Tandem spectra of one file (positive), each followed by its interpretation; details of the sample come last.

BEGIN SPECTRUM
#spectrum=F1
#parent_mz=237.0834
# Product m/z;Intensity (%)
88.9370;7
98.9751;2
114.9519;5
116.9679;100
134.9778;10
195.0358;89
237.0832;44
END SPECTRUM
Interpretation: Reads as calcium adduct ion (CaC8H21O3S+). tR 598 s.

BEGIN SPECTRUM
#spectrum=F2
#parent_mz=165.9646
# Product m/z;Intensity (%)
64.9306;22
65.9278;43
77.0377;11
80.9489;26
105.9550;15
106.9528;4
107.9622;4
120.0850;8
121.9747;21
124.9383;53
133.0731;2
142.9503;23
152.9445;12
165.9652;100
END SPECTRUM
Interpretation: Reads as inorganic or metal-containing ion. tR 546 s.

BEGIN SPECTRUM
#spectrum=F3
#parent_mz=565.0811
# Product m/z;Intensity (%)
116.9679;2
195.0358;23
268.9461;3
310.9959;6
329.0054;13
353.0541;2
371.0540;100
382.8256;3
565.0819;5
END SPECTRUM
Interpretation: Tentative formulas, best first: C16H27N2O16P2+ (score 0.09, explains 77%). tR 675 s.

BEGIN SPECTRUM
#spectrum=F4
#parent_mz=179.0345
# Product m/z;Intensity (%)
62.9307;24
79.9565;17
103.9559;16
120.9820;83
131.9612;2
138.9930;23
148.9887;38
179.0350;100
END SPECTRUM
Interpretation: Reads as iron adduct ion (FeC3H13N3O2+). tR 592 s.

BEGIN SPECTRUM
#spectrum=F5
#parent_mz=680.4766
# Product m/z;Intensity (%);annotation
439.2041;5;C26H32O4P+
495.2661;22;C30H40O4P+
551.3281;24;C34H48O4P+
565.5095;2;
607.3926;32;C38H56O4P+ (C4H11N lost)
663.4511;100;C42H64O4P+ (NH3 lost)
663.6281;2;
680.4720;12;
END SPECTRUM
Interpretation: Likely Tris(2,4-di-tert-butylphenyl)phosphate, CC(C)(C)c1ccc(OP(=O)(Oc2ccc(C(C)(C)C)cc2C(C)(C)C)Oc2ccc(C(C)(C)C)cc2C(C)(C)C)c(C(C)(C)C)c1 or a close isomer (C42H63O4P, [M+NH4]+). Likely class: Organic phosphoric acids and derivatives. tR 539 s.
Chance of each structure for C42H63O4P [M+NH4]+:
Tris(2,4-di-tert-butylphenyl)phosphate, CC(C)(C)c1ccc(OP(=O)(Oc2ccc(C(C)(C)C)cc2C(C)(C)C)Oc2ccc(C(C)(C)C)cc2C(C)(C)C)c(C(C)(C)C)c1, p=0.36
tris(3,5-ditert-butylphenyl) phosphate, CC(C)(C)c1cc(OP(=O)(Oc2cc(C(C)(C)C)cc(C(C)(C)C)c2)Oc2cc(C(C)(C)C)cc(C(C)(C)C)c2)cc(C(C)(C)C)c1, p=0.04
something else, p=0.60

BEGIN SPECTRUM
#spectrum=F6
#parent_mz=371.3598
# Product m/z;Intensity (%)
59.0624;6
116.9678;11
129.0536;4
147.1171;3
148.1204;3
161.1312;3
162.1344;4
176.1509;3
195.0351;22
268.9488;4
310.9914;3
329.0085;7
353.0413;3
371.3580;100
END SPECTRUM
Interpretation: Small ions: 147.1171 C11H15+. tR 679 s.

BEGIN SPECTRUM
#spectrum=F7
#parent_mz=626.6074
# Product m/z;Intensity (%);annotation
85.0642;3;
97.1011;2;
339.3227;6;
353.3408;100;C23H45O2+
367.3591;13;C24H47O2+
379.1806;2;
381.3603;7;
507.4973;19;
507.5148;32;C34H67O2+
521.5232;13;
609.5689;3;
626.6104;50;C39H80NO4+ precursor
END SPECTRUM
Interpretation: Tentative composition C39H80NO4+. tR 585 s.

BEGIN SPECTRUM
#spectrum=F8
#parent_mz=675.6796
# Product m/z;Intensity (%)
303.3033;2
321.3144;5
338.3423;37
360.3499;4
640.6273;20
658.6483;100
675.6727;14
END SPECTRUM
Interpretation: Tentative formulas, best first: C44H87N2O2+ (score 0.32, explains 100%). tR 596 s.

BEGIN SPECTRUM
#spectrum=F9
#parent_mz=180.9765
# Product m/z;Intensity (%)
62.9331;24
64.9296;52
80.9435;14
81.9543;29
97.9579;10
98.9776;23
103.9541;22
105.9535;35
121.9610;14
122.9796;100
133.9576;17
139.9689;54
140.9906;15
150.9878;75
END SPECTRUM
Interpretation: Reads as inorganic or metal-containing ion. tR 575 s.

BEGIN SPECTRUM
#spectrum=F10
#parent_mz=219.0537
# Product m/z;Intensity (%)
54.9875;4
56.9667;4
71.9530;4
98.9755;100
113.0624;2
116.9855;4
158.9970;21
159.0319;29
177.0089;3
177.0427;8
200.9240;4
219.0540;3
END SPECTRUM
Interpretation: Reads as metal adduct ion. tR 598 s.

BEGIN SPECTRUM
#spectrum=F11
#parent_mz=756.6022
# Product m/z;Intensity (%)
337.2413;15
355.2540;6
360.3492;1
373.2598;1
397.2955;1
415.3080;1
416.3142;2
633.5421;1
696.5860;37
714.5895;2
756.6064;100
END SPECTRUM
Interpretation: Losses from the precursor: C2H4O2 to 696.5860. Tentative formulas, best first: C43H82NO9+ (score 0.13, explains 100%). tR 562 s.

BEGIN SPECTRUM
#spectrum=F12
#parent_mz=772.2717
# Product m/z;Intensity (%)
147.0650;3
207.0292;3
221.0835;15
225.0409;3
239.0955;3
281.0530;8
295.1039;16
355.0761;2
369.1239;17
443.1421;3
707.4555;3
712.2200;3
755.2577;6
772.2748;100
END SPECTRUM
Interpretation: Reads as siloxane background ion. tR 552 s.

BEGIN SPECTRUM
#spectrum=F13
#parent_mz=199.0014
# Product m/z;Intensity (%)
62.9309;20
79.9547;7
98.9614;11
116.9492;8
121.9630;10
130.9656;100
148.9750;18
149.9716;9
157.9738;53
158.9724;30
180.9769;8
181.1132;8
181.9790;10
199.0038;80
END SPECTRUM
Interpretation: Reads as inorganic or metal-containing ion. tR 650 s.

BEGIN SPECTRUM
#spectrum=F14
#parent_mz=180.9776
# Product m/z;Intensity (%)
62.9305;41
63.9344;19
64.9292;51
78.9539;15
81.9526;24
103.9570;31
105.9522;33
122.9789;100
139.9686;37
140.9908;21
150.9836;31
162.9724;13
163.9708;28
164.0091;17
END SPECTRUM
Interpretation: Reads as inorganic or metal-containing ion. tR 597 s.

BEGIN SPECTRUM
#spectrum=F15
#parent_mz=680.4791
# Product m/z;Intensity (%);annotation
439.2005;5;C26H32O4P+
495.2645;23;C30H40O4P+
551.3309;26;C34H48O4P+
607.3893;34;C38H56O4P+ (C4H11N lost)
663.4518;100;C42H64O4P+ (NH3 lost)
680.4766;12;C42H67NO4P+ precursor
END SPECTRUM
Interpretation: Likely Tris(2,4-di-tert-butylphenyl)phosphate, CC(C)(C)c1ccc(OP(=O)(Oc2ccc(C(C)(C)C)cc2C(C)(C)C)Oc2ccc(C(C)(C)C)cc2C(C)(C)C)c(C(C)(C)C)c1 or a close isomer (C42H63O4P, [M+NH4]+). Likely class: Organic phosphoric acids and derivatives. tR 629 s.
Chance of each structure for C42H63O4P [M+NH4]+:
Tris(2,4-di-tert-butylphenyl)phosphate, CC(C)(C)c1ccc(OP(=O)(Oc2ccc(C(C)(C)C)cc2C(C)(C)C)Oc2ccc(C(C)(C)C)cc2C(C)(C)C)c(C(C)(C)C)c1, p=0.36
tris(3,5-ditert-butylphenyl) phosphate, CC(C)(C)c1cc(OP(=O)(Oc2cc(C(C)(C)C)cc(C(C)(C)C)c2)Oc2cc(C(C)(C)C)cc(C(C)(C)C)c2)cc(C(C)(C)C)c1, p=0.04
something else, p=0.60

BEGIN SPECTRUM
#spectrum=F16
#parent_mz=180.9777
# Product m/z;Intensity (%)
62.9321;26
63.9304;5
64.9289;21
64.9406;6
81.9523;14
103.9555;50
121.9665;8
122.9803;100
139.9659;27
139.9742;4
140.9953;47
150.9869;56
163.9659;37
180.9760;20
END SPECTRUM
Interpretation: Reads as inorganic or metal-containing ion. tR 670 s.

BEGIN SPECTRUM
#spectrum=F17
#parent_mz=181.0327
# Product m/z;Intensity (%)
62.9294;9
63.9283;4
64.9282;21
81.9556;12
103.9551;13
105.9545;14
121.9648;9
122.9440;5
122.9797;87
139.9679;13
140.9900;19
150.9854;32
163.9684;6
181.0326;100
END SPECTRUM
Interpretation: Reads as inorganic or metal-containing ion. tR 681 s.

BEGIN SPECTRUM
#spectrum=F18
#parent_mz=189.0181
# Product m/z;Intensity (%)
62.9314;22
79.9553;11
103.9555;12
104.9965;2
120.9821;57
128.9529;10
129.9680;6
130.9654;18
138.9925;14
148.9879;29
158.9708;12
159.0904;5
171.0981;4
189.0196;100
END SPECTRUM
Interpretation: Reads as inorganic or metal-containing ion. tR 627 s.

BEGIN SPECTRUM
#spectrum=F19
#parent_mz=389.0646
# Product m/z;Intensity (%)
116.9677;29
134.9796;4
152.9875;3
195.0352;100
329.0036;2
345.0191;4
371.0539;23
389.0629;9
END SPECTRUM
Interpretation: Possibly a dimer of the ion at 195.0352. Losses from the precursor: H2O to 371.0539. tR 671 s.

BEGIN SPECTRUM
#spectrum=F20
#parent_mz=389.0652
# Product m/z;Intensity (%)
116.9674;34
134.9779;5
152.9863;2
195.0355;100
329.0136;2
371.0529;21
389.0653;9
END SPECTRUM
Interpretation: Possibly a dimer of the ion at 195.0355. tR 598 s.

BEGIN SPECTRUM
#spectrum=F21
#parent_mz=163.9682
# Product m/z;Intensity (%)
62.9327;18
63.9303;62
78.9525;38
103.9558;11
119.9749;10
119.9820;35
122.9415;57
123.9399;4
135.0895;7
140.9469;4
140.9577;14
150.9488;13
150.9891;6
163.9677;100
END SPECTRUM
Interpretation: Reads as inorganic or metal-containing ion. tR 579 s.

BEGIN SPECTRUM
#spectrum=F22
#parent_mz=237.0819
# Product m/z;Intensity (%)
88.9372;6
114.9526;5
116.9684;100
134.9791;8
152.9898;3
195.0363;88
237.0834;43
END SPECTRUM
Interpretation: Reads as calcium adduct ion (CaC8H21O3S+). tR 687 s.

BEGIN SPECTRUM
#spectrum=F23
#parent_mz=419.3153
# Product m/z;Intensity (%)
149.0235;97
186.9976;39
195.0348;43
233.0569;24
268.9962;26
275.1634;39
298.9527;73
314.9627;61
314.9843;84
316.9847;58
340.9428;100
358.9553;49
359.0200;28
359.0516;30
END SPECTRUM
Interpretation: Tentative composition C26H43O4+. Some main peaks are unassigned, so the spectrum may be mixed. tR 682 s.

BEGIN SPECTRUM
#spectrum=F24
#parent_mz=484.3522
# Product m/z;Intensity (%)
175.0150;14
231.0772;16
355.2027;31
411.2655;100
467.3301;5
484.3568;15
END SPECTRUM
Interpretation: Tentative formulas, best first: C27H51NO4P+ (score 0.63, explains 92%); C29H46N3O3+ (score 0.16, explains 92%). If right, neutral C27H50NO4P, [M+H]+. If C27H51NO4P+: peaks explained: 467.3301 C27H48O4P+, 411.2655 C23H40O4P+, 355.2027 C19H32O4P+, 231.0772 C10H16O4P+, 175.0150 C6H8O4P+. tR 542 s.

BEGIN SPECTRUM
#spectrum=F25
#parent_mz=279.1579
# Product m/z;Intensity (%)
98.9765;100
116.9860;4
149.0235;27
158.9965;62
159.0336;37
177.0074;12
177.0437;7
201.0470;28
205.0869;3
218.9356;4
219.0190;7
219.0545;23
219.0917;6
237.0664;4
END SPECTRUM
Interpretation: Reads as calcium adduct ion (CaC10H27N2O4+). tR 582 s.

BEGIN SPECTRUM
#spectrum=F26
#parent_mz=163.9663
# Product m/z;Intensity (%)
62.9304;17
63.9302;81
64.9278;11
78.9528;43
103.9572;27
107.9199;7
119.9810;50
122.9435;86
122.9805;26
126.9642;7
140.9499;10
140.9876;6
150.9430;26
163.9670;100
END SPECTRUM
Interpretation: Reads as inorganic or metal-containing ion. tR 686 s.

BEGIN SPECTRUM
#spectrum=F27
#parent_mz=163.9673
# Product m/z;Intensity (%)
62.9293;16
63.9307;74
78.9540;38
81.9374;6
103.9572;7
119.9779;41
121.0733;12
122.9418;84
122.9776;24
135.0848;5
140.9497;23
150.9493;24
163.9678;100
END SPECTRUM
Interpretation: Reads as inorganic or metal-containing ion. tR 545 s.

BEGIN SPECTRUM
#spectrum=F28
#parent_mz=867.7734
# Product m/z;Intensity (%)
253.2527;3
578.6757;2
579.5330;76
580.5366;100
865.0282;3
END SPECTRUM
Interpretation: Composition C55H104NaO5+; not identified further. This ion alone may not settle the call. tR 659 s.

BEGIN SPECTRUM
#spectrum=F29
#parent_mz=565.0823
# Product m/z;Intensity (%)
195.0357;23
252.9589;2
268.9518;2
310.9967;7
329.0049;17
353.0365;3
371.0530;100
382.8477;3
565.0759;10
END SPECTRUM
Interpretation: Tentative formulas, best first: C16H27N2O16P2+ (score 0.12, explains 76%). tR 595 s.

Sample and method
This injection: run type: standard; material: lipid standards; method: positive ion mode
Dataset: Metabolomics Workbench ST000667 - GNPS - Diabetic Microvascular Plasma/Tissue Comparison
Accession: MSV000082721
